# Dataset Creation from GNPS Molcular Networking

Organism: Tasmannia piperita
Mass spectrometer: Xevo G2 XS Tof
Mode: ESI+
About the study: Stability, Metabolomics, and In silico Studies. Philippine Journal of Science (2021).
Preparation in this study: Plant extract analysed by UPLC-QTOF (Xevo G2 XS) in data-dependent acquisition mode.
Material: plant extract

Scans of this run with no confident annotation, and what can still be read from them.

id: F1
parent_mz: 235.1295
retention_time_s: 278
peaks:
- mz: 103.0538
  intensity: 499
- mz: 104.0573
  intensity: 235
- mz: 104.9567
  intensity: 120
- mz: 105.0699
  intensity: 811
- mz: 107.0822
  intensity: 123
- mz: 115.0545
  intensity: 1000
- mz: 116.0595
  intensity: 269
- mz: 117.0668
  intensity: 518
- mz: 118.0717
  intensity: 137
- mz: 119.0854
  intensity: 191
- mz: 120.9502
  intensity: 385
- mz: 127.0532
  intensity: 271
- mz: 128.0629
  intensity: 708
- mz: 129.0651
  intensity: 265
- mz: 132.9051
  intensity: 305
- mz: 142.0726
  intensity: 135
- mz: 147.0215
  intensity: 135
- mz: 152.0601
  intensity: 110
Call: No confident formula. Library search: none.

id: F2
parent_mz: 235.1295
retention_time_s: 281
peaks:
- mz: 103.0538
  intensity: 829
  annotation: "C8H7+"
- mz: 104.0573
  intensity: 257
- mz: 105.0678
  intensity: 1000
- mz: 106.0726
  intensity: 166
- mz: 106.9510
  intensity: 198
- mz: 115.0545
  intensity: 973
  annotation: "C9H7+"
- mz: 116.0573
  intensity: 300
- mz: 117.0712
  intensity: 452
  annotation: "C9H9+"
- mz: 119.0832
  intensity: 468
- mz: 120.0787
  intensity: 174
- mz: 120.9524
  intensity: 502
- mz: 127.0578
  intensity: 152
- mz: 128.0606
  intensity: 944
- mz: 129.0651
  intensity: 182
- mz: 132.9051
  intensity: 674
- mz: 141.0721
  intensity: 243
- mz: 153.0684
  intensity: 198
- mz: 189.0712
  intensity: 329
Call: Ion formula probably C12H20NaO3+. (p = 0.60)

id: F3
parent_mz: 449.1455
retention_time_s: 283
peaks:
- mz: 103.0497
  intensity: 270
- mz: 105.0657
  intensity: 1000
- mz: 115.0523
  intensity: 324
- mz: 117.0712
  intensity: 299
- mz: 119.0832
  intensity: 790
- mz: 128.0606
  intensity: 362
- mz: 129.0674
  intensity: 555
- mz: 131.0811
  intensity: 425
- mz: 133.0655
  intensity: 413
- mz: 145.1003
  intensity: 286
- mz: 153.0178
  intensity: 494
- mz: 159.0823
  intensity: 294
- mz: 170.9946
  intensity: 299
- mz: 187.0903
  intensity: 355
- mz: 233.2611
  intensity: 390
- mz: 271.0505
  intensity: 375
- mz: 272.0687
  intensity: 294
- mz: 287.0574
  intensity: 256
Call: Small ions: 103.0497 C3H7N2O2+. No confident formula. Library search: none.

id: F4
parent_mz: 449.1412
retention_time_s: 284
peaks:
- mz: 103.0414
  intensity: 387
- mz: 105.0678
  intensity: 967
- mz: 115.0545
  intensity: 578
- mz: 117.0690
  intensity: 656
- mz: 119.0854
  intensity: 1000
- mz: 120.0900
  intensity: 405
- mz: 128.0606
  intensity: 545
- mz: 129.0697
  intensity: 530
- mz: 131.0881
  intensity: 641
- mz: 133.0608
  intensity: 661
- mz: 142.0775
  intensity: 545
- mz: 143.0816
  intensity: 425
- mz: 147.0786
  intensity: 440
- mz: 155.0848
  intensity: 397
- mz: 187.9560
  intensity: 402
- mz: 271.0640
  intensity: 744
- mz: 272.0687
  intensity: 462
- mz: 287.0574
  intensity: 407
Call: Ion formula probably C22H25O10+.

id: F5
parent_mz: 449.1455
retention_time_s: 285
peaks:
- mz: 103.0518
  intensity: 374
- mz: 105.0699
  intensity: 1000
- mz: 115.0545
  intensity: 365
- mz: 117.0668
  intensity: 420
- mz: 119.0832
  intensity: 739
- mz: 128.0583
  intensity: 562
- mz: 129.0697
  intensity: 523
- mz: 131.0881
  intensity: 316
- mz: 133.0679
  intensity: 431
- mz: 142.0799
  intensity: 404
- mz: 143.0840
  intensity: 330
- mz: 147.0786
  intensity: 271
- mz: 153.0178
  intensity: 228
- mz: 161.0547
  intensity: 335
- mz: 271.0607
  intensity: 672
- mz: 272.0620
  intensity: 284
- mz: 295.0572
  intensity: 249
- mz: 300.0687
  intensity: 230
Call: Small ions: 115.0545 C9H7+, 105.0699 C8H9+. No confident formula. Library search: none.

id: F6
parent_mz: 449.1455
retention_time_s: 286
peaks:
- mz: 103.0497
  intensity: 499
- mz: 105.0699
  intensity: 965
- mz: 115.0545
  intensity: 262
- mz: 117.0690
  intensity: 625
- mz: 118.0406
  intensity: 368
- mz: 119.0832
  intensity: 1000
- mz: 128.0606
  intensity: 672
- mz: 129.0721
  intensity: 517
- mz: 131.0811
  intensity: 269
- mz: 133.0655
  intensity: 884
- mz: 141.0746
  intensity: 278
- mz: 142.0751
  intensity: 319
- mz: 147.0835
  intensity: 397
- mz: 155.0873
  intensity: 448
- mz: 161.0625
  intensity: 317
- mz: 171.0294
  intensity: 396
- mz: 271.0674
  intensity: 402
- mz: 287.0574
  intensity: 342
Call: Small ions: 115.0545 C9H7+, 105.0699 C8H9+, 103.0497 C3H7N2O2+. No confident formula. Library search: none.

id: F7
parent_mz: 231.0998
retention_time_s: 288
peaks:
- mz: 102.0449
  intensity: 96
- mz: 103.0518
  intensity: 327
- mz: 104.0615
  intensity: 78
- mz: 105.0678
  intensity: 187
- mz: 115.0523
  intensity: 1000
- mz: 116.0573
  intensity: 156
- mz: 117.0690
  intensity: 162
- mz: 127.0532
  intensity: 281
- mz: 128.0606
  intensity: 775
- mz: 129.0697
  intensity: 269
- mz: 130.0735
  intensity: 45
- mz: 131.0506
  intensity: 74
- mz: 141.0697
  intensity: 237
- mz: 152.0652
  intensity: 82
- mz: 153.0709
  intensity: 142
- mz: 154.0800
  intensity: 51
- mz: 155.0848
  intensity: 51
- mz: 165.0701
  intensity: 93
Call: Composition C14H15O3+; not identified further.

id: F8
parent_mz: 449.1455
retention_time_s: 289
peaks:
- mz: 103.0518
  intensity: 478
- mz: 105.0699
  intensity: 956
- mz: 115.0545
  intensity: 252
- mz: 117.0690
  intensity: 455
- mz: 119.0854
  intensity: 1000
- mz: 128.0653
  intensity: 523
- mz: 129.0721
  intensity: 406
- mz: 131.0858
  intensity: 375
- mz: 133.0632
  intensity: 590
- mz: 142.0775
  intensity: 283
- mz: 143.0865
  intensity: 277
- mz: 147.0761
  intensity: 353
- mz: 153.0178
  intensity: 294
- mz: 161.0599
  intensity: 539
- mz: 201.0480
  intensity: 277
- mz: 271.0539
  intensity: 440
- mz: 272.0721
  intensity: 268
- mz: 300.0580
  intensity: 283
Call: Small ions: 143.0865 C11H11+, 131.0858 C10H11+, 119.0854 C9H11+, 115.0545 C9H7+, 105.0699 C8H9+. No confident formula. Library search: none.

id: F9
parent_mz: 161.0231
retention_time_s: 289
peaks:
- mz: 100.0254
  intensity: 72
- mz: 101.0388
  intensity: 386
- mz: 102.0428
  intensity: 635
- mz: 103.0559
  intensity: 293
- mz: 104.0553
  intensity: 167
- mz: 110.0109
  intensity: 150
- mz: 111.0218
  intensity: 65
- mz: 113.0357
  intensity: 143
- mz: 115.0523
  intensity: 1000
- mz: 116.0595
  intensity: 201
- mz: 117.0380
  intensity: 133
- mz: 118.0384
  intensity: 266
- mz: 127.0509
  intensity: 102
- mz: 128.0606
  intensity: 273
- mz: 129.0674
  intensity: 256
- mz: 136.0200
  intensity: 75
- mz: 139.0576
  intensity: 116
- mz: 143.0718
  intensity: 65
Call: Small ions: 101.0388 C8H5+. No confident formula. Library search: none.

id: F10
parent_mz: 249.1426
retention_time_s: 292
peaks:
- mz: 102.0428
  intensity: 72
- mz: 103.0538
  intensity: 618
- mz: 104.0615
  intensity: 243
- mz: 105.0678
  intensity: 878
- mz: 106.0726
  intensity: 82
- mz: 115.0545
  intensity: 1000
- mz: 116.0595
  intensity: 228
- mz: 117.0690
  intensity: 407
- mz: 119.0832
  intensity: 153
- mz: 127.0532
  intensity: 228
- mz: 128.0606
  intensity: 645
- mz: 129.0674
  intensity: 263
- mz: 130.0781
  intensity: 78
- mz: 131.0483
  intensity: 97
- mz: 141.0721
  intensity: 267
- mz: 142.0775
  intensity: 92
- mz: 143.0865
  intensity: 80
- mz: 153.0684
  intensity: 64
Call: Small ions: 143.0865 C11H11+, 115.0545 C9H7+. No confident formula. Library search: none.

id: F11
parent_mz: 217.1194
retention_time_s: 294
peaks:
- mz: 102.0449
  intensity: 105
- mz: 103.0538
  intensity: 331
  annotation: "C8H7+"
- mz: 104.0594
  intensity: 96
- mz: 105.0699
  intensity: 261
  annotation: "C8H9+"
- mz: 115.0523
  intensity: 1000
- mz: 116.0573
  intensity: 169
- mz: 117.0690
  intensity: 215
  annotation: "C9H9+"
- mz: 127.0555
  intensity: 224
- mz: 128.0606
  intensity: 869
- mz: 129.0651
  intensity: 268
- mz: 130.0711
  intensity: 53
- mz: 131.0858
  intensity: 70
  annotation: "C10H11+"
- mz: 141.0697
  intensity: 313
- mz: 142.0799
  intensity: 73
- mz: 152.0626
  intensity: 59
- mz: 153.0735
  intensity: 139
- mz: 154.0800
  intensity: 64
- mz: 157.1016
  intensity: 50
  annotation: "C12H13+"
Call: Ion formula probably C12H18NaO2+. (p = 0.53)

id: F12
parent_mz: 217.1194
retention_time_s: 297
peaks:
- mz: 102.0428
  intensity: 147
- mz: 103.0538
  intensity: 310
  annotation: "C8H7+"
- mz: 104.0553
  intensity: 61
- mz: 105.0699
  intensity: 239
  annotation: "C8H9+"
- mz: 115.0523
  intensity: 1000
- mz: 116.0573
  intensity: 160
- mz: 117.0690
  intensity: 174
  annotation: "C9H9+"
- mz: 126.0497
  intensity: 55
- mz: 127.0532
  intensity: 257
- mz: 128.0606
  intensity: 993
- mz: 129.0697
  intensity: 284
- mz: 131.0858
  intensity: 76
  annotation: "C10H11+"
- mz: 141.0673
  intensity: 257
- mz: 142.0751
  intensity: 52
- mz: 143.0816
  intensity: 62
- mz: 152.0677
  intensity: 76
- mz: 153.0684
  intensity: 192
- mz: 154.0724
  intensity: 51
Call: Ion formula probably C12H18NaO2+. (p = 0.53)

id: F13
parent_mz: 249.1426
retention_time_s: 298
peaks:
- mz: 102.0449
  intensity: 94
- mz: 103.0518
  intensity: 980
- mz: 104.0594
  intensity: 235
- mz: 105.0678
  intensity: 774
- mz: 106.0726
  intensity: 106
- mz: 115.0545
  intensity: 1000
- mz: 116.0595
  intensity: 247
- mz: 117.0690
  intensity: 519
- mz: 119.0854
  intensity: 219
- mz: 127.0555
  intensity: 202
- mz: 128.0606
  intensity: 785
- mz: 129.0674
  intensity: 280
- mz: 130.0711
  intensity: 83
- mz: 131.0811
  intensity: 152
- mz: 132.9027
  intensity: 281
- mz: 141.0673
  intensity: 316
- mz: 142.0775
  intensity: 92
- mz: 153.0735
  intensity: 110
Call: Small ions: 119.0854 C9H11+, 115.0545 C9H7+. No confident formula. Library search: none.

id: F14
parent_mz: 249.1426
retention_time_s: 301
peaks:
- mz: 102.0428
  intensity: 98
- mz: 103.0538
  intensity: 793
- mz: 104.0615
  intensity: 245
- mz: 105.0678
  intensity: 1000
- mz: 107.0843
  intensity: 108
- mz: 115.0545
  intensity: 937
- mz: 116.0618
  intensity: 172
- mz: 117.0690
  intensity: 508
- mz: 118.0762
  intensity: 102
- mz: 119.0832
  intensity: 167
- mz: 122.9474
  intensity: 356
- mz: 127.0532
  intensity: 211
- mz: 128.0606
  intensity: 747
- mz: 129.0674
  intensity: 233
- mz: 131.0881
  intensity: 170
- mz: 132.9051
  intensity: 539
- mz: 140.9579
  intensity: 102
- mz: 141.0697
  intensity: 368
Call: Small ions: 115.0545 C9H7+. No confident formula. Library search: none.

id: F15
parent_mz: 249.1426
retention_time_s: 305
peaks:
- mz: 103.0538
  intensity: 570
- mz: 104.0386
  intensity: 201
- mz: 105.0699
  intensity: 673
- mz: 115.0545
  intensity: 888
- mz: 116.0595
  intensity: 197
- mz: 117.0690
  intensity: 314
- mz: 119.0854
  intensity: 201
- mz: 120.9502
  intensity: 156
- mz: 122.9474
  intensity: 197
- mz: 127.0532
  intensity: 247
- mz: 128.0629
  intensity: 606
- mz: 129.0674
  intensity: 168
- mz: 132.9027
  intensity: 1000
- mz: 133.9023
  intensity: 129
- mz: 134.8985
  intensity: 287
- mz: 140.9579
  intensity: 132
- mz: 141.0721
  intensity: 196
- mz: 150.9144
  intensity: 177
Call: Small ions: 119.0854 C9H11+, 115.0545 C9H7+, 105.0699 C8H9+. No confident formula. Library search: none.

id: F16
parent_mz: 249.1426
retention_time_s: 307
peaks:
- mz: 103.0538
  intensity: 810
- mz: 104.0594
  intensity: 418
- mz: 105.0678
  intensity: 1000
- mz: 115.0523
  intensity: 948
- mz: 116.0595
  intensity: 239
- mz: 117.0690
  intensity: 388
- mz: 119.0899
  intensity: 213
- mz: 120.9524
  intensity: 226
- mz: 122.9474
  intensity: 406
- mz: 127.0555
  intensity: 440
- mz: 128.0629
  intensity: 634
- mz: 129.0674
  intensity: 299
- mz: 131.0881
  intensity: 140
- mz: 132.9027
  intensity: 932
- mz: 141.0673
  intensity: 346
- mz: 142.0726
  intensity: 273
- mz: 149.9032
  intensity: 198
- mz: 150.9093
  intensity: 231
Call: No confident formula. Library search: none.

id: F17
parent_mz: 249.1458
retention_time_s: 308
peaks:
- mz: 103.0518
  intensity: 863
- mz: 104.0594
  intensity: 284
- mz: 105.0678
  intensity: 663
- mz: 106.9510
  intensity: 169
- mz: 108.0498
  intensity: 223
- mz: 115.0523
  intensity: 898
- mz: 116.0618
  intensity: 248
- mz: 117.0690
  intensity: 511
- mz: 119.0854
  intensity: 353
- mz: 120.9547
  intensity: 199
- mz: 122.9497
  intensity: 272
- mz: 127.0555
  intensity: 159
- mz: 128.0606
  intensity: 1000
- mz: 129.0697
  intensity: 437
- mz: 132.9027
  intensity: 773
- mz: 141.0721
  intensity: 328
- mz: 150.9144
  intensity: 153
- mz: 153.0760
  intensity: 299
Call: No confident formula. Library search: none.

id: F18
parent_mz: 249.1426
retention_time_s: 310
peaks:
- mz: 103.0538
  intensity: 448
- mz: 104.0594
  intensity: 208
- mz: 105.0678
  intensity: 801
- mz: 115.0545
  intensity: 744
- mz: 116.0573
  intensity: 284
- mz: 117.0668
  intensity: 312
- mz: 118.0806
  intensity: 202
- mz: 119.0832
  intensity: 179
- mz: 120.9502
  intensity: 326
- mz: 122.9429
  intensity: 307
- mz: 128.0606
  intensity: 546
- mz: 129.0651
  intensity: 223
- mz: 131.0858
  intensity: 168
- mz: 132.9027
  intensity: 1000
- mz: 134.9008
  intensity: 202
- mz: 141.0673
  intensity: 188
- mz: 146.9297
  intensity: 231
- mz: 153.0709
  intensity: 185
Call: Small ions: 131.0858 C10H11+, 115.0545 C9H7+. No confident formula. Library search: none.

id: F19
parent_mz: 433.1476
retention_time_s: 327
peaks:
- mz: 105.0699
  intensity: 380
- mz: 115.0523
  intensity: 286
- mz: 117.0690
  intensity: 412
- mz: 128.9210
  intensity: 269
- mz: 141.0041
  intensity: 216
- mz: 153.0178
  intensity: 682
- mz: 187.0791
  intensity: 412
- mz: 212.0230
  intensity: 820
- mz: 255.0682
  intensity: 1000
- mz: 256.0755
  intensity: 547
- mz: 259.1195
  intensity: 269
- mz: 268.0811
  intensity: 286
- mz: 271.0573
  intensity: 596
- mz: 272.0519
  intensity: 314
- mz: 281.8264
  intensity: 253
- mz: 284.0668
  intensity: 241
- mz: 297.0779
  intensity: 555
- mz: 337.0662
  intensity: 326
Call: Ion formula probably C22H25O9+. Much of the strong signal is not assigned to this ion.

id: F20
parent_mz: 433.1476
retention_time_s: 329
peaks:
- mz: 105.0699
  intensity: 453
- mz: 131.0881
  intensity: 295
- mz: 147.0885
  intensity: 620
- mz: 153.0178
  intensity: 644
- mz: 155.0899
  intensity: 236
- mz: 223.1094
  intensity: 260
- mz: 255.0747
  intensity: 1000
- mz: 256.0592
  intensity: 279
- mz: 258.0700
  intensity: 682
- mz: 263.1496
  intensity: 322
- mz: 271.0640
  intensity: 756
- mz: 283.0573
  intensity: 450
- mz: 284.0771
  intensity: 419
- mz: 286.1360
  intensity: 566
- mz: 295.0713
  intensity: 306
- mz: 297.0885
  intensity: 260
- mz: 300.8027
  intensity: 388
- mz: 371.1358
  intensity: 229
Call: Small ions: 105.0699 C8H9+. No confident formula. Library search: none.

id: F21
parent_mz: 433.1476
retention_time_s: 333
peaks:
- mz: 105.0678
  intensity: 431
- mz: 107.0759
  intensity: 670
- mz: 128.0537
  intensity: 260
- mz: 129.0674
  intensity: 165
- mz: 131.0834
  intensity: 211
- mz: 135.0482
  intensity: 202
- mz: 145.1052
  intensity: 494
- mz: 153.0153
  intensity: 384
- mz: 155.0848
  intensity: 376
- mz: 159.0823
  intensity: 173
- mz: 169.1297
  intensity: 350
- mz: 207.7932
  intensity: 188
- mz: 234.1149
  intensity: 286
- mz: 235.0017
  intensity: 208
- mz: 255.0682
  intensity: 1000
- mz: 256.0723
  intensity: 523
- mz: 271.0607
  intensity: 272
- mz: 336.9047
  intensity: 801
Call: No confident formula. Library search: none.

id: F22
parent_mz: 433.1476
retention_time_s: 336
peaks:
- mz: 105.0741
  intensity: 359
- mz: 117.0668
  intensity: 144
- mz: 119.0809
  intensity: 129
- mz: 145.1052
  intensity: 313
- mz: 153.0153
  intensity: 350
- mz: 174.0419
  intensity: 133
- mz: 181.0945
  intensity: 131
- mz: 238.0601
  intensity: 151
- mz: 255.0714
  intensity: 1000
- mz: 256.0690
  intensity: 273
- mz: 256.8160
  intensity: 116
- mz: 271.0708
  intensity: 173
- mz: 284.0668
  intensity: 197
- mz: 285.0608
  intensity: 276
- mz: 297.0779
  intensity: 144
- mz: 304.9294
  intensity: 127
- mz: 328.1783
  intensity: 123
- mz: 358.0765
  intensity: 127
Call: Small ions: 119.0809 C4H11N2O2+. No confident formula. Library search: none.

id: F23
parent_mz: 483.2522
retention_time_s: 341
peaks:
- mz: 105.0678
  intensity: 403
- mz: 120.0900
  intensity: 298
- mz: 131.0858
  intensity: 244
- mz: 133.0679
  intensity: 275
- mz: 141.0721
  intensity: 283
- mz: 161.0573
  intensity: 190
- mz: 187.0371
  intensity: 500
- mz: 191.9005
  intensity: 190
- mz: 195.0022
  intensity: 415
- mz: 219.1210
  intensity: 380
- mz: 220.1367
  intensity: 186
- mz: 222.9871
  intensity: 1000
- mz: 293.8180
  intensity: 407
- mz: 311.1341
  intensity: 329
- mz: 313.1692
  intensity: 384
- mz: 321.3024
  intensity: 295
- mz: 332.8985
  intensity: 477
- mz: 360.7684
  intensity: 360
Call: Small ions: 131.0858 C10H11+. No confident formula. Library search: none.

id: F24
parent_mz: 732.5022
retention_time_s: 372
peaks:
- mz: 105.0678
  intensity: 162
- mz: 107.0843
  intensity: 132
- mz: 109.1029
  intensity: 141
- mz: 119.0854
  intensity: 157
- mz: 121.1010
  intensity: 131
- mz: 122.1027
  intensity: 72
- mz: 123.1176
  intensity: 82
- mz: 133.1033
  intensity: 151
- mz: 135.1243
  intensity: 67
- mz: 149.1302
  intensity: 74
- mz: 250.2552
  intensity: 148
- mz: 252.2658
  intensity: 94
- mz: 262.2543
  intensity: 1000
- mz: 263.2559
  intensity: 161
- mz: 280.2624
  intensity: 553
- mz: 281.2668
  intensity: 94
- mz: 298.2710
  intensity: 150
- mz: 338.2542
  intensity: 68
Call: Small ions: 123.1176 C9H15+, 121.1010 C9H13+, 119.0854 C9H11+. No confident formula. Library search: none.

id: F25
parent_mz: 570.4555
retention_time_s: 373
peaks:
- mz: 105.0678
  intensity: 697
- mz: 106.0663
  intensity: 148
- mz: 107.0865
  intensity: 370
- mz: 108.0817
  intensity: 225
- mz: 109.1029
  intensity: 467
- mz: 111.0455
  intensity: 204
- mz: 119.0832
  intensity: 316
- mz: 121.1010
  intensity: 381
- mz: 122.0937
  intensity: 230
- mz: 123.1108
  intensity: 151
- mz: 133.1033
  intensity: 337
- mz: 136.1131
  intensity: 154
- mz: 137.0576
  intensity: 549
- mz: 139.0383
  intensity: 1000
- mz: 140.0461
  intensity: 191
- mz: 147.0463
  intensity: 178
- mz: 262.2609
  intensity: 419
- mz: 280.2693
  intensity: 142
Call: Small ions: 136.1131 C9H14N+, 121.1010 C9H13+, 108.0817 C7H10N+, 107.0865 C8H11+, 106.0663 C7H8N+. No confident formula. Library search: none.
